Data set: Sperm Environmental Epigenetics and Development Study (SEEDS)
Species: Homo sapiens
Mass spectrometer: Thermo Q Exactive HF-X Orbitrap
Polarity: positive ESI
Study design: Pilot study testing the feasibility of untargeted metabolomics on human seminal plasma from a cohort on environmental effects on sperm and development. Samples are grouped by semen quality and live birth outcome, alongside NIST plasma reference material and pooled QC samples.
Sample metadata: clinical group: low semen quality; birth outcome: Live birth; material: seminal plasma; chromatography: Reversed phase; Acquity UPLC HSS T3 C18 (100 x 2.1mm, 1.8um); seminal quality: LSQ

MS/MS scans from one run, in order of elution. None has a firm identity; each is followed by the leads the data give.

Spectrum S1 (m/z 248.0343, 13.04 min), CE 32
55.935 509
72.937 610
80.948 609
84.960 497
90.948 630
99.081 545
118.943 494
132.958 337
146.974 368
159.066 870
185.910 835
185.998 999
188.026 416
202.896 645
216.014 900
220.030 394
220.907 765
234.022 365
Likely inorganic or metal-containing ion.

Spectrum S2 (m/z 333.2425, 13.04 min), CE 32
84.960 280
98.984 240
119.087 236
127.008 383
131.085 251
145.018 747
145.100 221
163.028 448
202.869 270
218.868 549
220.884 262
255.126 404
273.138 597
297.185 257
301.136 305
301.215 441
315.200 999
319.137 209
The ion is C21H33O3+. This scan alone may not settle the call. Much of the strong signal is not assigned to this ion. The spectrum may be mixed.

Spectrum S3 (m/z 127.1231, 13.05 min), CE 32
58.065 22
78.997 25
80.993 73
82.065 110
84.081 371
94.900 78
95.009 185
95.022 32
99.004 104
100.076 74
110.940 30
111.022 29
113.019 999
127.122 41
Ion formula probably C7H15N2+. This spectrum alone may not be enough to confirm it. Much of the strong signal is not assigned to this ion. The spectrum may be mixed.

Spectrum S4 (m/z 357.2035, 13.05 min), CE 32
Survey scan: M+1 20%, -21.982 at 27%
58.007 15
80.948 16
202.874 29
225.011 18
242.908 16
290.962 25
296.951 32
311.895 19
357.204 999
Ion formula probably C20H30NaO4+. This scan alone may not settle the call.

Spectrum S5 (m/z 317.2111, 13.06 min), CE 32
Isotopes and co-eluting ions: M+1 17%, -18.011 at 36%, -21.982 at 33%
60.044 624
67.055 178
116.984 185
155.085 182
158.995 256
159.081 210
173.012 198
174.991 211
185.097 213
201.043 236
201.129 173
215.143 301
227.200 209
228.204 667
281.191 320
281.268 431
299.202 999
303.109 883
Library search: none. No confident formula. Mass differences fit 2 H2O to 281.191. Low-mass fragments fit 155.085 C12H11+, 67.055 C5H7+, 60.044 C2H6NO+.

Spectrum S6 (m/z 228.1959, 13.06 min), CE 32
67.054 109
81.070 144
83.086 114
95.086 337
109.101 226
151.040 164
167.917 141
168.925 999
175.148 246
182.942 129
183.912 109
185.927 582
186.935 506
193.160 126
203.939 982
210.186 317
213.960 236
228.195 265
The ion is C13H26NO2+. Another ion of the same compound would help confirm this. Much of the strong signal is not assigned to this ion. The spectrum may be mixed.

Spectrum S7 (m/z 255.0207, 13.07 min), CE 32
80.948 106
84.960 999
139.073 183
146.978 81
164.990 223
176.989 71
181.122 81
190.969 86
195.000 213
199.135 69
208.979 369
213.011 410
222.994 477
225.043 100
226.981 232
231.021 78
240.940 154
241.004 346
Reads as calcium adduct ion (CaC6H15O6S+). The spectrum may be mixed.

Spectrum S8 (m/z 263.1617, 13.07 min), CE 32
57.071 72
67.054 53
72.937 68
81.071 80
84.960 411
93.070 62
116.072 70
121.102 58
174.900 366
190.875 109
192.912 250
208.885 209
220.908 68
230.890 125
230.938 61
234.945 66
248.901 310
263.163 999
Likely inorganic or metal-containing ion. The spectrum may be mixed.

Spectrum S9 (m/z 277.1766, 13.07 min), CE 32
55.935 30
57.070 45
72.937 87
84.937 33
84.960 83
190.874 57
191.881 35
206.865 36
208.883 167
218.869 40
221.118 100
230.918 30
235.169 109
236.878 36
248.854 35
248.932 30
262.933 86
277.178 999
Likely inorganic or metal-containing ion. The spectrum may be mixed.

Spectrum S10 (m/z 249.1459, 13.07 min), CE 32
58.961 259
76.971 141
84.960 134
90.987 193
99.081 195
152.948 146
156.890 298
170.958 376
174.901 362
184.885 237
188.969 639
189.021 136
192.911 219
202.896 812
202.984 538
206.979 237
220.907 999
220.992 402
Likely inorganic or metal-containing ion. The spectrum may be mixed.

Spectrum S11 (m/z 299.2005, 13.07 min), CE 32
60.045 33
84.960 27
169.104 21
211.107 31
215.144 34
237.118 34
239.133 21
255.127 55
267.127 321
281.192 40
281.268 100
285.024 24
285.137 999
The ion is C20H27O2+. This scan alone may not settle the call. Much of the strong signal is not assigned to this ion. The spectrum may be mixed.

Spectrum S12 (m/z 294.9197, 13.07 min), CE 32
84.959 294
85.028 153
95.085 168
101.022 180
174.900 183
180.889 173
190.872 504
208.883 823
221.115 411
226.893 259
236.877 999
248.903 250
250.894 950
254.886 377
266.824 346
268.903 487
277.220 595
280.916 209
Likely inorganic or metal-containing ion. The spectrum may be mixed.

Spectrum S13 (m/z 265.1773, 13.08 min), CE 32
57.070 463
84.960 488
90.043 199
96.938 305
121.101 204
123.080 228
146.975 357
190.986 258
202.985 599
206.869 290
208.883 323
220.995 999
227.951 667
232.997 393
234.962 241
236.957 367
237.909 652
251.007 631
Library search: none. No confident formula. Low-mass fragments fit 57.070 C4H9+. The spectrum may be mixed.

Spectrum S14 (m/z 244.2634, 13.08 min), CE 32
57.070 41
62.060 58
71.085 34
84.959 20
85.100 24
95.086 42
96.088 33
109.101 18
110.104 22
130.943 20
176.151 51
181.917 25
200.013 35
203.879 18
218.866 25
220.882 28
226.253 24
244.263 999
C15H34NO+; most likely C15H33NO as [M+H]+. No structure assigned. The spectrum may be mixed.

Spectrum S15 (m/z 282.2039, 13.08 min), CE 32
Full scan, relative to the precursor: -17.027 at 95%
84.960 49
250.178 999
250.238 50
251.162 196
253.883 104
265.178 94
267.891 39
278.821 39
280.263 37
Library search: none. Candidate ion formulas, none certain: C14H29NNaO3+ (score 0.10, explains 56%). Mass differences fit CH5N to 251.162, CH4O to 250.178.

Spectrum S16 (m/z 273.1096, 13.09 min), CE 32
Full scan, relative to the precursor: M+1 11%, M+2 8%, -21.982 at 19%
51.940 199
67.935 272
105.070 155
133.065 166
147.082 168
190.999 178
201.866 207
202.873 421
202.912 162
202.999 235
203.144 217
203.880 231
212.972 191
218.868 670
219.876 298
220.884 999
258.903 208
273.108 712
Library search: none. No confident formula. Low-mass fragments fit 105.070 C8H9+.

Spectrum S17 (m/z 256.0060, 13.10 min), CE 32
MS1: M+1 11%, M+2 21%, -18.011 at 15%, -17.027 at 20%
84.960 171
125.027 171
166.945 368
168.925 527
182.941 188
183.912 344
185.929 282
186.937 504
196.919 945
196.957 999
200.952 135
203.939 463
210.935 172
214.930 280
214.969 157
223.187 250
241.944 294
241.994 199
Likely inorganic or metal-containing ion.

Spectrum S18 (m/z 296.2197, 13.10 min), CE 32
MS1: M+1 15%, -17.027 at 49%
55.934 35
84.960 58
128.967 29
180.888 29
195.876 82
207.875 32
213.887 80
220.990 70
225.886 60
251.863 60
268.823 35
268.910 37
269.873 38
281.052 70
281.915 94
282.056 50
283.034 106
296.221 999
Likely inorganic or metal-containing ion.

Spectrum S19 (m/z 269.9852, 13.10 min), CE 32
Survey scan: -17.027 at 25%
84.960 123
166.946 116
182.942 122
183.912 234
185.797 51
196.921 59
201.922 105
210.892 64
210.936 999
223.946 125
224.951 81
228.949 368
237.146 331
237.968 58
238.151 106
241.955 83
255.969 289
Likely inorganic or metal-containing ion.

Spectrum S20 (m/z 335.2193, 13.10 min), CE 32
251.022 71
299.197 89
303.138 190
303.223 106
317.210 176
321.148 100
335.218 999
The ion is C18H32NaO4+. Another ion of the same compound would help confirm this. The spectrum may be mixed.

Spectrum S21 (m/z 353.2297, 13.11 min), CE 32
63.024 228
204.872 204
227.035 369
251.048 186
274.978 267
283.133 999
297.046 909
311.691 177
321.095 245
Ion formula probably C18H34NaO5+. Another ion of the same compound would help confirm this. The spectrum may be mixed.

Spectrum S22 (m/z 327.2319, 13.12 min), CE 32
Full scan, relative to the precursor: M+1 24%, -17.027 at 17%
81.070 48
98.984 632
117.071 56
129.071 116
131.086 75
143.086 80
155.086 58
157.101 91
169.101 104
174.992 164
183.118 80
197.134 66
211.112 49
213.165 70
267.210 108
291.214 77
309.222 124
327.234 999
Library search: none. No confident formula. Mass differences fit H2O to 309.222, C2H4O2 to 267.210. Low-mass fragments fit 157.101 C12H13+, 143.086 C11H11+, 131.086 C10H11+, 117.071 C9H9+, 81.070 C6H9+.

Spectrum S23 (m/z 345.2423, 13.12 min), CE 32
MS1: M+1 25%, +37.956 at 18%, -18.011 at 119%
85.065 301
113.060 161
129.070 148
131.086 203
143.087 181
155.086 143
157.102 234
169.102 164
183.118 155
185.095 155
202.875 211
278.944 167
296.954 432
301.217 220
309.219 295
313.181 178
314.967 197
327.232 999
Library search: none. No confident formula. Mass differences fit H2O to 327.232. Low-mass fragments fit 155.086 C12H11+, 129.070 C10H9+, 113.060 C6H9O2+, 85.065 C5H9O+.

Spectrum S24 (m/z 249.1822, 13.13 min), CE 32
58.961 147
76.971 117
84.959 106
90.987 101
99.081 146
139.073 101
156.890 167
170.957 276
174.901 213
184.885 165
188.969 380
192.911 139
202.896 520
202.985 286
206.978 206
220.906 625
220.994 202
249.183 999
Likely inorganic or metal-containing ion. The spectrum may be mixed.

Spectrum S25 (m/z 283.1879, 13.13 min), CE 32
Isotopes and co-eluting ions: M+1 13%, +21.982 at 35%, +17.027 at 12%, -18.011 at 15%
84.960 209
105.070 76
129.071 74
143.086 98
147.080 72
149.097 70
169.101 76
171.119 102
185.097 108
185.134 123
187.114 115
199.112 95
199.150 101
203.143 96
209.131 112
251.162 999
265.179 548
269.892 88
C14H28NaO4+; most likely C14H28O4 as [M+Na]+. No structure assigned.
